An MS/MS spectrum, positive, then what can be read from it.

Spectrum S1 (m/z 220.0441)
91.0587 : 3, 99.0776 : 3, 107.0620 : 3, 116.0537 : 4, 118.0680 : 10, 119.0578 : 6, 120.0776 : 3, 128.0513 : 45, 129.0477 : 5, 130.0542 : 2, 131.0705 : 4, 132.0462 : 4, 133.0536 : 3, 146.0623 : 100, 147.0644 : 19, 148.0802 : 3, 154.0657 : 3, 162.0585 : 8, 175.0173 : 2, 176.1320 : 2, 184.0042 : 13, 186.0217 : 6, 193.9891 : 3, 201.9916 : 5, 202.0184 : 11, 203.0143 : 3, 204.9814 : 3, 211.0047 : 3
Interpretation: Candidate ion formulas, none certain: C8H11FNO3S+ (52% of fragment height). Top candidate: [M+H]+ of C8H10FNO3S. If C8H11FNO3S+: assigned ions: 186.0217 C7H8NO3S+, 146.0623 C6H9FNO2+, 128.0513 C6H7FNO+. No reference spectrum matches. Observed at 190 s.

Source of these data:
Species: Mus musculus
Acquired on: maXis 4G
Sample: extract: methanol-water (7:3); treatment: phenylalanocholic, leucocholic and tyrosocholic acid gavage; time: time point 3; material: feces
Study: Bile acids gavage experiment
